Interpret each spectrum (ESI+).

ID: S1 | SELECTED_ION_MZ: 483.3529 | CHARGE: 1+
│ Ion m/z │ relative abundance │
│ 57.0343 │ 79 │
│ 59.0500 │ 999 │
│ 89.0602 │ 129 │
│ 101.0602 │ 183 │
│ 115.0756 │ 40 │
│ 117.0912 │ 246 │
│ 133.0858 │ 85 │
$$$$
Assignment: [M+H]+ of C24H50O9; probably PPG (8), CC(O)COC(C)COC(C)COC(C)COC(C)COC(C)COC(C)COC(C)CO or a near isomer. Likely class: Organooxygen compounds. Observed at 887 s.
Ranked candidates for C24H50O9 [M+H]+: PPG (8), CC(O)COC(C)COC(C)COC(C)COC(C)COC(C)COC(C)COC(C)CO (22%); CC(O)COC(C)COC(C)COC(C)COCC(C)OCC(C)OCC(C)OCC(C)O (12%); none of these (66%)
Assigned peaks: 57.0343 C3H5O+; 59.0500 C3H7O+; 89.0602 C4H9O2+; 101.0602 C5H9O2+; 115.0756 C6H11O2+; 117.0912 C6H13O2+; 133.0858 C6H13O3+

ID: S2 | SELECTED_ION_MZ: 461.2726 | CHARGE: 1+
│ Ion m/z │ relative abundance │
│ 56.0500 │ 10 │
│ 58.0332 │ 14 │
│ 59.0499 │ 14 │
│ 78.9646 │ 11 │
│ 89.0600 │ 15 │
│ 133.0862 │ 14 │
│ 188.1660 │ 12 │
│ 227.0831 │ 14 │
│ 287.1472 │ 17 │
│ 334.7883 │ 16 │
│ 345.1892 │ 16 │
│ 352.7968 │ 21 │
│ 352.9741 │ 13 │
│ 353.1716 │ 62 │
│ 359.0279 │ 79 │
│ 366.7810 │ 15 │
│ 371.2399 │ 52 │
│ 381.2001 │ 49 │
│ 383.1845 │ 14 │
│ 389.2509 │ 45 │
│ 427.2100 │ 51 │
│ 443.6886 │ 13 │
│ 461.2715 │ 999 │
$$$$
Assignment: Likely siloxane background ion. This scan alone may not settle the call. Observed at 893 s.

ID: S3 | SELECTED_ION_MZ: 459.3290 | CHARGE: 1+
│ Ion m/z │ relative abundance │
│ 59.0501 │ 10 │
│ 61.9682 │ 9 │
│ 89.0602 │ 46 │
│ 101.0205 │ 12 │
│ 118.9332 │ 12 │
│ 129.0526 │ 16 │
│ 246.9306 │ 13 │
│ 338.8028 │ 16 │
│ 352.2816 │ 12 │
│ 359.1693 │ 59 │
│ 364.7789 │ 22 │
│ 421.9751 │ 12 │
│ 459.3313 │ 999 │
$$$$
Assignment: Tentative composition C23H48NaO7+. Observed at 895 s.

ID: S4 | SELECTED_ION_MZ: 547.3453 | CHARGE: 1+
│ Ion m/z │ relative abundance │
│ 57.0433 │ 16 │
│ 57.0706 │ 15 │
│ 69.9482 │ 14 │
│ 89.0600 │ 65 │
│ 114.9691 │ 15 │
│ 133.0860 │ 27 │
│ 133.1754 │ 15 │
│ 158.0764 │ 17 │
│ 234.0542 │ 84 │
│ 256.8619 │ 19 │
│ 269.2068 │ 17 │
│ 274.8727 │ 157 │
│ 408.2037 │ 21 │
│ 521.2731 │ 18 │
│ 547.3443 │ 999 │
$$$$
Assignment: Tentative composition C26H52NaO10+. This ion alone may not settle the call. Observed at 897 s.

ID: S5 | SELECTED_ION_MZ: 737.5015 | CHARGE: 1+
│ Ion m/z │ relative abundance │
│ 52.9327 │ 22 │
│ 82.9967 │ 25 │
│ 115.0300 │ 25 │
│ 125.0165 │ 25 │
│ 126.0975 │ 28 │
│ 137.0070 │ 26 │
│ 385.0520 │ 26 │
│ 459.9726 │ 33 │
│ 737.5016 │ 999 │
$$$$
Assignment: Composition C36H74NaO13+; not identified further. This ion alone may not settle the call. Observed at 899 s.

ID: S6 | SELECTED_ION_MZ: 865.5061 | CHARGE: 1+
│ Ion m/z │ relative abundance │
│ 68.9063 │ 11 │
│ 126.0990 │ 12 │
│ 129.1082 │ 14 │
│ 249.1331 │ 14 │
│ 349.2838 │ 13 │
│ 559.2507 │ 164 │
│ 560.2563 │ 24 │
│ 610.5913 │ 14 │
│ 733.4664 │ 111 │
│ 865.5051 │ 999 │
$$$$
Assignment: Tentative composition C48H74NaO12+. Observed at 900 s.

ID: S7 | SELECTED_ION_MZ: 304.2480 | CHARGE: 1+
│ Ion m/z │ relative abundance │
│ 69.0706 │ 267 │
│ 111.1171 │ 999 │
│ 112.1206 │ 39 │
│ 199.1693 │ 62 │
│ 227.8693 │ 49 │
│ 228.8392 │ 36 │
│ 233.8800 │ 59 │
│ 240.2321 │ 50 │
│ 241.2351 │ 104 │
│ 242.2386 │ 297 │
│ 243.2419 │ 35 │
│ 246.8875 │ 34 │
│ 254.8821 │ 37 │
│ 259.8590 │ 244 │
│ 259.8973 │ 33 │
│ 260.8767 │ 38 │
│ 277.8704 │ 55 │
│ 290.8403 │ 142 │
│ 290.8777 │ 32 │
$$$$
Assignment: Tentatively 2,2,4-Trimethyl-1,3-pentadienol diisobutyrate, CC(C)C(=O)OCC(C)(C)C(OC(=O)C(C)C)C(C)C (C16H30O4, [M+NH4]+). Observed at 901 s.
Ranked candidates for C16H30O4 [M+NH4]+: 2,2,4-Trimethyl-1,3-pentadienol diisobutyrate, CC(C)C(=O)OCC(C)(C)C(OC(=O)C(C)C)C(C)C (69%); (3-butanoyloxy-2,2,4-trimethylpentyl) butanoate, CCCC(=O)OCC(C)(C)C(OC(=O)CCC)C(C)C (5%); none of these (26%)
Assigned peaks: 69.0706 C5H9+; 111.1171 C8H15+; 199.1693 C12H23O2+; 240.2321 C15H30NO+ (CH2O2 + H2O lost)

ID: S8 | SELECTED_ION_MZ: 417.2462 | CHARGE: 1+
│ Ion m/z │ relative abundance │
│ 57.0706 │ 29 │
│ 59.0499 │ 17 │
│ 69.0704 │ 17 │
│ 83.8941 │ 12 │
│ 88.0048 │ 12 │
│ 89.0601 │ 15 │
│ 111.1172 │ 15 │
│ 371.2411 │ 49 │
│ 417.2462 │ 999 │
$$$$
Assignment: Losses from the precursor: CH2O2 to 371.2411. Low-mass fragments fit 111.1172 C8H15+, 89.0601 C4H9O2+, 69.0704 C5H9+. Observed at 901 s.

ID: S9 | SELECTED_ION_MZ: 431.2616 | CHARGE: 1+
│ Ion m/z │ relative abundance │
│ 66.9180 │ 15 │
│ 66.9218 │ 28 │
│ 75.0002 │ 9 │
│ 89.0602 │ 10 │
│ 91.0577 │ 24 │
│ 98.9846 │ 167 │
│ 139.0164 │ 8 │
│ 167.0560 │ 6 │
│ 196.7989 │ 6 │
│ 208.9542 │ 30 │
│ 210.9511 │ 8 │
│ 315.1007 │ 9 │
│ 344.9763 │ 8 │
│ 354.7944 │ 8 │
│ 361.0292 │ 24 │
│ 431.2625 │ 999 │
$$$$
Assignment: C20H40NaO8+; most likely C20H40O8 as [M+Na]+. No structure assigned. Likely class: Carboxylic acids and derivatives. This ion alone may not settle the call. Observed at 901 s.
Assigned peaks: 89.0602 C4H9O2+; 431.2625 precursor

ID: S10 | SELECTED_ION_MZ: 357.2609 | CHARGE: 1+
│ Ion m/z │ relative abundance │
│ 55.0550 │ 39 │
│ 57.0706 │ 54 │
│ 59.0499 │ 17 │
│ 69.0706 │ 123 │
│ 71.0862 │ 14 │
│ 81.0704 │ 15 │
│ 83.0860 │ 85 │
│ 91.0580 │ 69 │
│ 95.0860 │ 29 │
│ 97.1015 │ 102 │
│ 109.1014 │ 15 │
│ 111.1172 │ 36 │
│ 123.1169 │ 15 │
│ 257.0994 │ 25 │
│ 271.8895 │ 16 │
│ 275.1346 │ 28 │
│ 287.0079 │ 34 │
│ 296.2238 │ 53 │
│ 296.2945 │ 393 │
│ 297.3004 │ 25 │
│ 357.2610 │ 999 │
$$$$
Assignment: Low-mass fragments fit 111.1172 C8H15+, 97.1015 C7H13+, 95.0860 C7H11+, 83.0860 C6H11+, 69.0706 C5H9+. Observed at 903 s.

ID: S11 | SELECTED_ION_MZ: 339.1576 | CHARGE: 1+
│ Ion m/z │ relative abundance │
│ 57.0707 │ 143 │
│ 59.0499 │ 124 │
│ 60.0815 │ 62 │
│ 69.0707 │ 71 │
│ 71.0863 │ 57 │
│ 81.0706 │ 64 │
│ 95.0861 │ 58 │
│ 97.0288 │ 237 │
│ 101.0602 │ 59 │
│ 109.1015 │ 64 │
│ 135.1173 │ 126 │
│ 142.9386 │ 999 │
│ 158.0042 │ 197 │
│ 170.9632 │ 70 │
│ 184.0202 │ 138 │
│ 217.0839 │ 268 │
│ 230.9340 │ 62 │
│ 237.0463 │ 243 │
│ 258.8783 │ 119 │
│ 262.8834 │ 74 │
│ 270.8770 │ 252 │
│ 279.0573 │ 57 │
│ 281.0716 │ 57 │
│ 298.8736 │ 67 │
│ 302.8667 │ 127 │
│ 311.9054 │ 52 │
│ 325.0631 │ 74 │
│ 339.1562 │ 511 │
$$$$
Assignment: Low-mass fragments fit 135.1173 C10H15+, 109.1015 C8H13+, 101.0602 C5H9O2+, 97.0288 C5H5O2+, 95.0861 C7H11+, 81.0706 C6H9+. Observed at 908 s.

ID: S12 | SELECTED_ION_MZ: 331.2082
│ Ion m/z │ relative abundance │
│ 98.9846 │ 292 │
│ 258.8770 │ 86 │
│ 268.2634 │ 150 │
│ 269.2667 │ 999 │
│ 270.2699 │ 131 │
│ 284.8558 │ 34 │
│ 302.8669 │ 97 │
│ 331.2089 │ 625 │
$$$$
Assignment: Tentative composition C15H32NaO6+. This ion alone may not settle the call. Some main peaks are unassigned, so the spectrum may be mixed. Observed at 910 s.

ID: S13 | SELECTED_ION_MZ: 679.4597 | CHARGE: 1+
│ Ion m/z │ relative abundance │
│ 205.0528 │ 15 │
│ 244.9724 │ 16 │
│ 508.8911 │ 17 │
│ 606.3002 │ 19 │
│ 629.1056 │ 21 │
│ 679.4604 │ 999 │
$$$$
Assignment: Composition C33H68NaO12+; not identified further. This ion alone may not settle the call. Observed at 914 s.

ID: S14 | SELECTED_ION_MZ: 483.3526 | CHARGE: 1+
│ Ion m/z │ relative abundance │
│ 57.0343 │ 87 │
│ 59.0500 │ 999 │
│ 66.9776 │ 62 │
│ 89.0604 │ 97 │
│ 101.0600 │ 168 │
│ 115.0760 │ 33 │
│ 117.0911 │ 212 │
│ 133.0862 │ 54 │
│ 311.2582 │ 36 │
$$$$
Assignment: Tentatively PPG (8), CC(O)COC(C)COC(C)COC(C)COC(C)COC(C)COC(C)COC(C)CO (C24H50O9, [M+H]+). Likely class: Organooxygen compounds. Observed at 915 s.
Ranked candidates for C24H50O9 [M+H]+: PPG (8), CC(O)COC(C)COC(C)COC(C)COC(C)COC(C)COC(C)COC(C)CO (57%); none of these (43%)
Assigned peaks: 57.0343 C3H5O+; 59.0500 C3H7O+; 89.0604 C4H9O2+; 101.0600 C5H9O2+; 117.0911 C6H13O2+; 133.0862 C6H13O3+

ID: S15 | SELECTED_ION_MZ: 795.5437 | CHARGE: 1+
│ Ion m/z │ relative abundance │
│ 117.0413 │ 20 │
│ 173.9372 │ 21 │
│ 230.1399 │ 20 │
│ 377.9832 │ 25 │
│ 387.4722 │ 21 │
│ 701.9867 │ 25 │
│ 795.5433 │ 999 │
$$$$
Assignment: Tentative composition C39H80NaO14+. This ion alone may not settle the call. Observed at 916 s.

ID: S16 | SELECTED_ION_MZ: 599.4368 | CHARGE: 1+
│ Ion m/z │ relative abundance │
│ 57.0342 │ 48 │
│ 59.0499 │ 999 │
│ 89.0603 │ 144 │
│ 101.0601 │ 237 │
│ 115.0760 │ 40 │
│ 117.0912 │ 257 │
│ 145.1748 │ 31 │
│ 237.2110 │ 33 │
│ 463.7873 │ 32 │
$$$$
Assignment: [M+H]+ of C30H62O11; a weak lead is CC(O)COC(C)COC(C)COC(C)COC(C)COCC(C)OCC(C)OCC(C)OCC(C)OCC(C)O or something close to it. Likely class: Organooxygen compounds. Observed at 916 s.
Ranked candidates for C30H62O11 [M+H]+: PPG (10), CC(O)COC(C)COC(C)COC(C)COC(C)COC(C)COC(C)COC(C)COC(C)COC(C)CO (30%); CC(O)COC(C)COC(C)COC(C)COC(C)COCC(C)OCC(C)OCC(C)OCC(C)OCC(C)O (13%); none of these (57%)
Assigned peaks: 57.0342 C3H5O+; 59.0499 C3H7O+; 89.0603 C4H9O2+; 101.0601 C5H9O2+; 115.0760 C6H11O2+; 117.0912 C6H13O2+

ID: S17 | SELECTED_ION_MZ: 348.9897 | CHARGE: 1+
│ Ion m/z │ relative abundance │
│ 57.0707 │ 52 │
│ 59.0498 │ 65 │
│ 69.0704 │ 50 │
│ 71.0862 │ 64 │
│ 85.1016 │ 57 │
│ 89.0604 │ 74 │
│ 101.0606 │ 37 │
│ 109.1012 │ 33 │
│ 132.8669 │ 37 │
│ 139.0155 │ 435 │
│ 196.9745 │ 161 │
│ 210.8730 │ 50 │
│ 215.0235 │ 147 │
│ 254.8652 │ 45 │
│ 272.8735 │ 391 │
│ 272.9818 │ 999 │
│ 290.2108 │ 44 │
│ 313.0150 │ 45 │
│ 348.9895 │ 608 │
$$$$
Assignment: Composition C9H18Cl3NaO4P+; not identified further. Observed at 917 s.

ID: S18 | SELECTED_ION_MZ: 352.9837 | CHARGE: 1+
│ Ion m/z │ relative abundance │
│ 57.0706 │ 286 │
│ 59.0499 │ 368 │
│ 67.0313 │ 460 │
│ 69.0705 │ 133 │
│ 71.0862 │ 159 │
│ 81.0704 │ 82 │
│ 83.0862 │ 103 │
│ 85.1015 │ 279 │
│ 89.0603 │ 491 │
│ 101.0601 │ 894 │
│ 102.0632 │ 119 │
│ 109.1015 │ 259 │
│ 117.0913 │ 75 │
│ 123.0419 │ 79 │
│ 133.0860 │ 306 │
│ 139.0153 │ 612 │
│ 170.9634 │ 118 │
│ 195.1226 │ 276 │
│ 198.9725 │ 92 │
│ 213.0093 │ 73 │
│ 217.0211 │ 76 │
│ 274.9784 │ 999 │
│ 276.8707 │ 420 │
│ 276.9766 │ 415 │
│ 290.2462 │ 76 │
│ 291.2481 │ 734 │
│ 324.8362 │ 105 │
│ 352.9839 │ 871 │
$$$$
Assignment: Low-mass fragments fit 133.0860 C6H13O3+, 117.0913 C6H13O2+, 109.1015 C8H13+, 101.0601 C5H9O2+, 89.0603 C4H9O2+, 85.1015 C6H13+, 83.0862 C6H11+, 81.0704 C6H9+, 71.0862 C5H11+, 69.0705 C5H9+. Observed at 917 s.

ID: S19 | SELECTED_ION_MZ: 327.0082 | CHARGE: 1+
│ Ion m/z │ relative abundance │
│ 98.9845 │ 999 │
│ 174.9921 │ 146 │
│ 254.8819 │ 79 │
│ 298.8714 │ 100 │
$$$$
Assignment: Tentative composition C9H19Cl3O4P+. Observed at 923 s.

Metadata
Organism or sample type: Bathymodiolus brooksi
Acquired on: Q Exactive
Preparation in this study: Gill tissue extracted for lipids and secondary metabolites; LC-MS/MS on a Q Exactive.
Material: gill tissue
Title: Bathymodiolus comp
Repository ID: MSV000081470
